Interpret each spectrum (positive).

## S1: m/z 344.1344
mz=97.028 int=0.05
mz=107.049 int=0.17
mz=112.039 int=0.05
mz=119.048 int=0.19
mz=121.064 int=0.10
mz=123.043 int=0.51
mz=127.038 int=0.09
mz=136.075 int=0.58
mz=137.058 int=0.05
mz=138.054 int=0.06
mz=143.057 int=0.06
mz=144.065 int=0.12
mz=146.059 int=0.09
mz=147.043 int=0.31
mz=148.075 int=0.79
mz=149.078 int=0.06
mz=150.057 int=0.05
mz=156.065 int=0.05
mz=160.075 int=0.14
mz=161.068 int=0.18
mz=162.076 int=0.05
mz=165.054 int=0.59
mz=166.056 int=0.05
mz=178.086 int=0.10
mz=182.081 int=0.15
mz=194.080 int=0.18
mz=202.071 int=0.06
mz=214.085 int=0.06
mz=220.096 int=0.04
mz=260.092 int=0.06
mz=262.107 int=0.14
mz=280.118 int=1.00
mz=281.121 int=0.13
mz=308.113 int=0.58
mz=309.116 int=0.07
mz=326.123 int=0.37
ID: Likely N-Fructosyl tyrosine, O=C(O)C(Cc1ccc(O)cc1)NCC1(O)OC(CO)C(O)C1O or a close isomer (C15H21NO8, [M+H]+). Likely class: Carboxylic acids and derivatives. Confidence 0.81. Eluted at 0.3 min.
Peaks:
  326.123 C15H20NO7+
  308.113 C15H18NO6+
  280.118 C14H18NO5+
  262.107 C14H16NO4+
  260.092 C14H14NO4+
  220.096 C12H14NO3+
  214.085 C13H12NO2+
  202.071 C8H12NO5+
  194.080 C10H12NO3+
  182.081 C9H12NO3+
  178.086 C10H12NO2+
  165.054 C9H9O3+
  162.076 C6H12NO4+
  160.075 C10H10NO+
  156.065 C7H10NO3+
  148.075 C9H10NO+
  147.043 C9H7O2+
  146.059 C9H8NO+
  144.065 C6H10NO3+
  138.054 C7H8NO2+
  137.058 C8H9O2+
  136.075 C8H10NO+
  127.038 C6H7O3+
  123.043 C7H7O2+
  121.064 C8H9O+
  119.048 C8H7O+
  112.039 C5H6NO2+
  107.049 C7H7O+
  97.028 C5H5O2+
Chance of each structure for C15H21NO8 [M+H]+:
  N-(1-deoxy-fructopyranos-1-yl)-tyrosine betaine, O=C(O)C(Cc1ccc(O)cc1)NCC1(O)OCC(O)C(O)C1O 16%
  N-Fructosyl tyrosine, O=C(O)C(Cc1ccc(O)cc1)NCC1(O)OC(CO)C(O)C1O 16%
  O=C(O)C(Cc1ccc(O)cc1)NCC(=O)C(O)C(O)C(O)CO 4%
  not listed 64%

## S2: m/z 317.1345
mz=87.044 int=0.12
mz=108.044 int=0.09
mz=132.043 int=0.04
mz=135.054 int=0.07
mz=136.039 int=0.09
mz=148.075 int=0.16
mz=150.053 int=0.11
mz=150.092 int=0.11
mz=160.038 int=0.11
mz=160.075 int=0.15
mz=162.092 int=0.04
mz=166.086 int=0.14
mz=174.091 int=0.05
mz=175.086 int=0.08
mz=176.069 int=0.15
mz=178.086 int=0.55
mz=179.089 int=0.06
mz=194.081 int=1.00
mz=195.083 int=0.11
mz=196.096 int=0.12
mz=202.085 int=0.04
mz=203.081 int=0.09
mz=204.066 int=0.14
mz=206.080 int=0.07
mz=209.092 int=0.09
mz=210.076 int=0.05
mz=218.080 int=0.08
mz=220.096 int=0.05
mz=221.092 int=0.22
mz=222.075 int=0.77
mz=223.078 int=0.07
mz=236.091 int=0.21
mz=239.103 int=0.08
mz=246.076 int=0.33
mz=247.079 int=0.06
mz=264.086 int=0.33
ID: Tentative composition C13H21N2O7+. Confidence 0.61. Eluted at 0.4 min.
Peaks:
  264.086 C13H14NO5+
  246.076 C13H12NO4+
  239.103 C11H15N2O4+
  236.091 C12H14NO4+
  222.075 C11H12NO4+
  221.092 C11H13N2O3+
  220.096 C12H14NO3+
  218.080 C12H12NO3+
  210.076 C10H12NO4+
  209.092 C10H13N2O3+
  206.080 C11H12NO3+
  204.066 C11H10NO3+
  203.081 C11H11N2O2+
  202.085 C12H12NO2+
  196.096 C10H14NO3+
  194.081 C10H12NO3+
  178.086 C10H12NO2+
  176.069 C10H10NO2+
  175.086 C10H11N2O+
  174.091 C11H12NO+
  166.086 C9H12NO2+
  160.075 C10H10NO+
  160.038 C9H6NO2+
  150.092 C9H12NO+
  150.053 C8H8NO2+
  148.075 C9H10NO+
  136.039 C7H6NO2+
  135.054 C7H7N2O+
  132.043 C8H6NO+
  108.044 C6H6NO+
  87.044 C4H7O2+

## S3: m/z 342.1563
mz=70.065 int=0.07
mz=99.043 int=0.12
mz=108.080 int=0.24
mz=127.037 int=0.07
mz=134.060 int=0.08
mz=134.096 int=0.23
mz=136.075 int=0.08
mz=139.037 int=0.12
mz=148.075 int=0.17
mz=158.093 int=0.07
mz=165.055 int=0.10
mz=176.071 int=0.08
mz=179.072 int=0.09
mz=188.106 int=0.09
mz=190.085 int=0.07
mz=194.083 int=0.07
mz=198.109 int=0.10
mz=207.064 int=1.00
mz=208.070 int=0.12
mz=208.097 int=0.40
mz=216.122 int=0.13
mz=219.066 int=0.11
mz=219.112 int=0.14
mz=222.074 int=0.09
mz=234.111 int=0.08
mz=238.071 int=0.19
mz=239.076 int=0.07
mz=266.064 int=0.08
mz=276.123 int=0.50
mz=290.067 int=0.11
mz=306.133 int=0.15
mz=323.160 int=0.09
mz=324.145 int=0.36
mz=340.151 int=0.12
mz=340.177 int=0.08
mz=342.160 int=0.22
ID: Tentative composition C16H24NO7+. Confidence 0.54. Eluted at 0.4 min.
Peaks:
  324.145 C16H22NO6+
  306.133 C16H20NO5+
  276.123 C15H18NO4+
  238.071 C11H12NO5+
  234.111 C13H16NO3+
  222.074 C11H12NO4+
  216.122 C10H18NO4+
  208.097 C11H14NO3+
  207.064 C11H11O4+
  198.109 C10H16NO3+
  190.085 C11H12NO2+
  188.106 C12H14NO+
  176.071 C10H10NO2+
  165.055 C9H9O3+
  148.075 C9H10NO+
  139.037 C7H7O3+
  136.075 C8H10NO+
  134.096 C9H12N+
  134.060 C8H8NO+
  127.037 C6H7O3+
  108.080 C7H10N+
  99.043 C5H7O2+
  70.065 C4H8N+

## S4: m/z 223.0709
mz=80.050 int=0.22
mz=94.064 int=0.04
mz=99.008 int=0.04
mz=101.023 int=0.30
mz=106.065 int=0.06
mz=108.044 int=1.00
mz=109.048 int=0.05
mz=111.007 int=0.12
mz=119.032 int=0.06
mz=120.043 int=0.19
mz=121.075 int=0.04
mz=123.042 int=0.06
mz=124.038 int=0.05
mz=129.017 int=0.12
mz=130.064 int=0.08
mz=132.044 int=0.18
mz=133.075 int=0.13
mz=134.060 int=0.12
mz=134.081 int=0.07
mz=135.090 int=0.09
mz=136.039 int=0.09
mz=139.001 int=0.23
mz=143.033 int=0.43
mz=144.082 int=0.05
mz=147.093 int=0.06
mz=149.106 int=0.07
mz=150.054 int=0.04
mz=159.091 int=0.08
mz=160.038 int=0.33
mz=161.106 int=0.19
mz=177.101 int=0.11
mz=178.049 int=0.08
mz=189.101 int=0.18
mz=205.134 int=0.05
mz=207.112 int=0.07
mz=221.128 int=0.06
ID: Ranked ion formulas (unconfirmed): C10H11N2O4+ (score 0.85, explains 86%). If right, neutral C10H10N2O4, [M+H]+. Assuming C10H11N2O4+: main product ions: 178.049 C9H8NO3+, 160.038 C9H6NO2+, 150.054 C8H8NO2+, 143.033 C6H7O4+, 136.039 C7H6NO2+, 135.090 C8H11N2+, 134.060 C8H8NO+, 133.075 C8H9N2+, 132.044 C8H6NO+, 130.064 C9H8N+, 129.017 C5H5O4+, 124.038 C6H6NO2+, 123.042 C7H7O2+, 121.075 C7H9N2+, 120.043 C7H6NO+, 119.032 C4H7O4+, 111.007 C5H3O3+, 108.044 C6H6NO+, 106.065 C7H8N+, 101.023 C4H5O3+, 99.008 C4H3O3+, 80.050 C5H6N+. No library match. Eluted at 0.4 min.

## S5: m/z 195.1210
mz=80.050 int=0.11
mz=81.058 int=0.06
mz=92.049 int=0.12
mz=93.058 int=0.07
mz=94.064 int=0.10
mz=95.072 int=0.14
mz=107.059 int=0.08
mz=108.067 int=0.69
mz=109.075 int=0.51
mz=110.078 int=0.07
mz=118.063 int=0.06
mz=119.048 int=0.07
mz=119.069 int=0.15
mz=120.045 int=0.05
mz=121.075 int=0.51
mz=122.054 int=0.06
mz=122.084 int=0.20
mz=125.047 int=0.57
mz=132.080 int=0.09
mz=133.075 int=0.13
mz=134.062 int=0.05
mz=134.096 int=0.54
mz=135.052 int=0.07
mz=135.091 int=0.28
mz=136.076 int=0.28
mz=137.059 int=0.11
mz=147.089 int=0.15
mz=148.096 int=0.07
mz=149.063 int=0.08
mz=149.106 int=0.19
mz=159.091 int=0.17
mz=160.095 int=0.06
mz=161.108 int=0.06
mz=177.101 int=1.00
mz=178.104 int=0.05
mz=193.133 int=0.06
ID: Small ions: 119.069 C5H11O3+. Formula: undetermined. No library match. Eluted at 0.6 min.

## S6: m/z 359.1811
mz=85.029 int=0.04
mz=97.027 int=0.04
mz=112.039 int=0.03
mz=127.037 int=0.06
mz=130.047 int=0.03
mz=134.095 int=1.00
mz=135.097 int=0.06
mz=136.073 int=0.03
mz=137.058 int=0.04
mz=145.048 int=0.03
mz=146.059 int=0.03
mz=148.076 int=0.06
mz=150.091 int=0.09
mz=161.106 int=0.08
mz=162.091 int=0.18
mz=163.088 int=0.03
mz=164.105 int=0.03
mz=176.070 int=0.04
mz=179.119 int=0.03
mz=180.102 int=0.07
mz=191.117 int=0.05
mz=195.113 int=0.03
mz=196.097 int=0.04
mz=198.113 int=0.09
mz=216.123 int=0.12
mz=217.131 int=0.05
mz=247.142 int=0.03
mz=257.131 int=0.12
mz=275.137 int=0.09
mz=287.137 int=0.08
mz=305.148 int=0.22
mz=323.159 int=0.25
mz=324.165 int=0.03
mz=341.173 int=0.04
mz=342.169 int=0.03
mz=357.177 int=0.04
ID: C16H27N2O7+; most likely C16H26N2O7 as [M+H]+. No structure assigned. Confidence 0.81. Eluted at 0.6 min.
Peaks:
  323.159 C16H23N2O5+
  305.148 C16H21N2O4+
  287.137 C16H19N2O3+
  275.137 C15H19N2O3+
  257.131 C8H21N2O7+
  217.131 C13H17N2O+
  216.123 C10H18NO4+
  191.117 C11H15N2O+
  180.102 C10H14NO2+
  176.070 C10H10NO2+
  162.091 C10H12NO+
  161.106 C10H13N2+
  150.091 C9H12NO+
  148.076 C9H10NO+
  134.095 C9H12N+
  127.037 C6H7O3+
  85.029 C4H5O2+
Chance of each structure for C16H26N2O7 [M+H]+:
  O=Cc1ccc(CO)n1CCCCNCC(=O)C(O)C(O)C(O)CO (in silico) 15%
  not listed 85%

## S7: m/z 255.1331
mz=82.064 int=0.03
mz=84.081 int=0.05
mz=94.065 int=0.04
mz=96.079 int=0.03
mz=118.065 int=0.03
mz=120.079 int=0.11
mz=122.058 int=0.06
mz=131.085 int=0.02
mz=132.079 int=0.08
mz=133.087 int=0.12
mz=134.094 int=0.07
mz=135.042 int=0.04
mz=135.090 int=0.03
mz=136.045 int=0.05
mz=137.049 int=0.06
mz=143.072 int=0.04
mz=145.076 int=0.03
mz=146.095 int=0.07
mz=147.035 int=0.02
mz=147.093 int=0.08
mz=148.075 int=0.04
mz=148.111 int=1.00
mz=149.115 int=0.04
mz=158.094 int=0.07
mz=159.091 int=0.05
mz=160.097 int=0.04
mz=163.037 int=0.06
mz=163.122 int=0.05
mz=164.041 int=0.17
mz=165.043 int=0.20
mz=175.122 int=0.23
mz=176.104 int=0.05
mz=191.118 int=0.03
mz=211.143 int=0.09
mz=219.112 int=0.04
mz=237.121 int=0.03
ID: Tentative composition C12H19N2O4+. Confidence 0.55. Eluted at 0.7 min.
Peaks:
  211.143 C11H19N2O2+
  176.104 C11H14NO+
  175.122 C11H15N2+
  163.122 C10H15N2+
  163.037 C9H7O3+
  159.091 C10H11N2+
  158.094 C11H12N+
  148.111 C10H14N+
  146.095 C10H12N+
  135.042 C8H7O2+
  134.094 C9H12N+
  132.079 C9H10N+
  122.058 C7H8NO+
  120.079 C8H10N+
  94.065 C6H8N+
  84.081 C5H10N+
Chance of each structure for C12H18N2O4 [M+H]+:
  pyrraline, NC(CCCCn1c(C=O)ccc1CO)C(=O)O 16%
  not listed 84%

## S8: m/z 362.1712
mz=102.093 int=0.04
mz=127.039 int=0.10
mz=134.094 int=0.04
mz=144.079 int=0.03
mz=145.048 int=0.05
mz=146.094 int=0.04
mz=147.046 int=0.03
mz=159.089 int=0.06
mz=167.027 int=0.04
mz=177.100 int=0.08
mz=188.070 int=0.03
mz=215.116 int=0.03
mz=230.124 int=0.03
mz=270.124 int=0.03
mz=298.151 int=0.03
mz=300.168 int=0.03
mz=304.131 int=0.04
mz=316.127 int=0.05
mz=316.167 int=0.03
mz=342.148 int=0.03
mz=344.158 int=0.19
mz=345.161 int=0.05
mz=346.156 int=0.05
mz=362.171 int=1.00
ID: Losses from the precursor: H2O to 344.158, CH2O2 to 316.167, C2H6O to 316.127. Ranked ion formulas (unconfirmed): C15H28N3O5S+ (score 0.14, explains 90%). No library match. Eluted at 0.8 min.

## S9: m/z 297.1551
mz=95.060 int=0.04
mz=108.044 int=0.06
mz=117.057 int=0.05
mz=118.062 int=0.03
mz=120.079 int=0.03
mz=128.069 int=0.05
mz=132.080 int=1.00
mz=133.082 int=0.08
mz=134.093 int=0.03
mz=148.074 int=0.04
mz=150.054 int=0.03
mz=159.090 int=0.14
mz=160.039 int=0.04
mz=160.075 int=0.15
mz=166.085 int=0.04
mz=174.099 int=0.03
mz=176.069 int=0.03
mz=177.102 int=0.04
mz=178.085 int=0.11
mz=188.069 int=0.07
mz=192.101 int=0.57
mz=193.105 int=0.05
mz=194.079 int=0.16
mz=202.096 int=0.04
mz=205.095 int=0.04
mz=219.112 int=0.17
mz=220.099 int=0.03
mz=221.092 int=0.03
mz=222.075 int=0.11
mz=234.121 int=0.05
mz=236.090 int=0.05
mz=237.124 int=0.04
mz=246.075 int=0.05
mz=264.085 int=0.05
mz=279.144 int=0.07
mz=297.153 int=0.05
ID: Ranked ion formulas (unconfirmed): C13H21N4O4+ (score 0.62, explains 94%). If right, neutral C13H20N4O4, [M+H]+. Assuming C13H21N4O4+: fragment formulas: 279.144 C13H19N4O3+, 236.090 C12H14NO4+, 234.121 C12H16N3O2+, 222.075 C11H12NO4+, 219.112 C12H15N2O2+, 194.079 C10H12NO3+, 192.101 C11H14NO2+, 188.069 C11H10NO2+, 178.085 C10H12NO2+, 177.102 C10H13N2O+, 160.075 C10H10NO+, 159.090 C10H11N2+, 132.080 C9H10N+, 128.069 C6H10NO2+, 108.044 C6H6NO+. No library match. Eluted at 0.9 min.

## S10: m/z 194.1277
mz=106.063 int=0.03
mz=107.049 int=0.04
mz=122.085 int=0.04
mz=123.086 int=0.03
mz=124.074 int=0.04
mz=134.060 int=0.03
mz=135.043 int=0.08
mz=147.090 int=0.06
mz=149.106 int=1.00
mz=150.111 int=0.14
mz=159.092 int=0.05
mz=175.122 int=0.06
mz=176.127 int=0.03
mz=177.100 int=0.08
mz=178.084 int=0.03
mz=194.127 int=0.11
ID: Tentative composition C10H16N3O+. Confidence 0.65. Eluted at 1.1 min.
Peaks:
  194.127 C10H16N3O+ (precursor)
  177.100 C10H13N2O+
  159.092 C10H11N2+
  149.106 C9H13N2+
  147.090 C9H11N2+

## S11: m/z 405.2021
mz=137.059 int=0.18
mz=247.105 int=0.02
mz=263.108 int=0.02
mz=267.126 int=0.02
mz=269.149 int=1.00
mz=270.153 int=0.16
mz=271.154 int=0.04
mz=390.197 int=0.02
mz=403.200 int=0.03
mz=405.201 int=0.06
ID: Ranked ion formulas (unconfirmed): C21H29N2O6+ (score 0.11, explains 84%). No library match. Eluted at 1.2 min.

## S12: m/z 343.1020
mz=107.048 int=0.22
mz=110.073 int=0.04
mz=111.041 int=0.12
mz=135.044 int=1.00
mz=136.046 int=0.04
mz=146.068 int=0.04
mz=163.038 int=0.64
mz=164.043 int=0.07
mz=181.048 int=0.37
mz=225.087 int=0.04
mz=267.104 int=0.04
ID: C15H19O9+; most likely C15H18O9 as [M+H]+. No structure assigned. Confidence 0.86. Eluted at 1.2 min.
Peaks:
  181.048 C9H9O4+
  163.038 C9H7O3+
  135.044 C8H7O2+
  111.041 C6H7O2+
  107.048 C7H7O+

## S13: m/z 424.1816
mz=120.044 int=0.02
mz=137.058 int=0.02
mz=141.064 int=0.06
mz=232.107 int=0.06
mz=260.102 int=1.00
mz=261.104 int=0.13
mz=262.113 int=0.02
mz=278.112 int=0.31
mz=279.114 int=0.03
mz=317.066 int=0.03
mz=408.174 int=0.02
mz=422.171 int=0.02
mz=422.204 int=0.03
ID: Formula: undetermined. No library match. Eluted at 1.4 min.

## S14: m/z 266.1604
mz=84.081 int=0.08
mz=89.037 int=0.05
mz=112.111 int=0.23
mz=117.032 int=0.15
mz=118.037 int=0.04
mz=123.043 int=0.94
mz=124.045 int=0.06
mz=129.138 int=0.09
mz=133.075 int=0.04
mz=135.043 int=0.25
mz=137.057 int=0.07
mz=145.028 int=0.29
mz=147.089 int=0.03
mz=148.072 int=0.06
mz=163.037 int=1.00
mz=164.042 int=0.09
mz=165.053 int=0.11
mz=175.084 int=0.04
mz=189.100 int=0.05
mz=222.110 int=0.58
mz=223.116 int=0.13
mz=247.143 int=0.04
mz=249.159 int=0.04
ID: Small ions: 129.138 C7H17N2+, 112.111 C7H14N+, 84.081 C5H10N+. Ranked ion formulas (unconfirmed): C12H20N5O2+ (score 0.26, explains 93%). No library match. Eluted at 2.3 min.

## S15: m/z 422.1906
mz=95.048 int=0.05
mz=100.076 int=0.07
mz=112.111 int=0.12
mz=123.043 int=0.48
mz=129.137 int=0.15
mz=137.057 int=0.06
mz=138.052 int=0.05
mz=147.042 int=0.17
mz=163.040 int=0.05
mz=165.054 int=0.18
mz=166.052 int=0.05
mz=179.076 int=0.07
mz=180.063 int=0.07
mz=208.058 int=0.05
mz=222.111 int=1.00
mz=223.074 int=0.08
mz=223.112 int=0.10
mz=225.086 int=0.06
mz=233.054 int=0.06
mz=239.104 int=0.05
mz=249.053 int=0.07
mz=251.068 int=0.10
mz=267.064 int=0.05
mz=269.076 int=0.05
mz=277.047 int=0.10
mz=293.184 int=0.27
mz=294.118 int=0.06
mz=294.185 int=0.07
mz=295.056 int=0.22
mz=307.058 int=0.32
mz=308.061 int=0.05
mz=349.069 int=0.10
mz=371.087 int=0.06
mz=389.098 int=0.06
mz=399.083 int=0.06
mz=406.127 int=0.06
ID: Small ions: 129.137 C7H17N2+, 112.111 C7H14N+. Formula: undetermined. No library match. Eluted at 3.0 min.

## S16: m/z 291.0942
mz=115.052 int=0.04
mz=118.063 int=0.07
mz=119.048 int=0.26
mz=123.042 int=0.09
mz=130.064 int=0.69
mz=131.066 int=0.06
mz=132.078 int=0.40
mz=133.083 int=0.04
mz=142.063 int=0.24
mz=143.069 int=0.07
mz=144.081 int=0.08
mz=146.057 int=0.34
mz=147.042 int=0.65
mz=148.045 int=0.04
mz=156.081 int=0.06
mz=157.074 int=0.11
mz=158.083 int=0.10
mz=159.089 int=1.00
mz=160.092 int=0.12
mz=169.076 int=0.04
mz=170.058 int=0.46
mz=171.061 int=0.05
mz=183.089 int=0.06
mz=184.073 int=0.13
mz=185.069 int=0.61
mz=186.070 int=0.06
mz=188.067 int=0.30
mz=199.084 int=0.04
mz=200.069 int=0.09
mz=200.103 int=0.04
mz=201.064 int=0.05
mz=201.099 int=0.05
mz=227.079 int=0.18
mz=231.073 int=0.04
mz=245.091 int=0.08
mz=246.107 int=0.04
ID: [M+H]+ of C14H14N2O5; best candidate, uncertain: Malonyltryptophan, O=C(O)CC(=O)NC(Cc1c[nH]c2ccccc12)C(=O)O. Confidence 0.65. Eluted at 3.1 min.
Peaks:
  245.091 C13H13N2O3+
  227.079 C13H11N2O2+
  201.064 C11H9N2O2+
  200.069 C12H10NO2+
  199.084 C12H11N2O+
  185.069 C11H9N2O+
  184.073 C12H10NO+
  183.089 C12H11N2+
  170.058 C11H8NO+
  159.089 C10H11N2+
  157.074 C10H9N2+
  156.081 C11H10N+
  147.042 C9H7O2+
  144.081 C10H10N+
  142.063 C10H8N+
  132.078 C9H10N+
  130.064 C9H8N+
  123.042 C7H7O2+
  119.048 C8H7O+
  118.063 C8H8N+
Chance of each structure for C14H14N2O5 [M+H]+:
  Malonyltryptophan, O=C(O)CC(=O)NC(Cc1c[nH]c2ccccc12)C(=O)O 65%
  not listed 35%

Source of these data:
Sample origin: Solanum tuberosum
Acquired on: maXis
Preparation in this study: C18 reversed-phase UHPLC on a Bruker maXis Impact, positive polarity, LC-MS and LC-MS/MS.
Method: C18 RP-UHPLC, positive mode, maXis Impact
Project: Food potato 2018
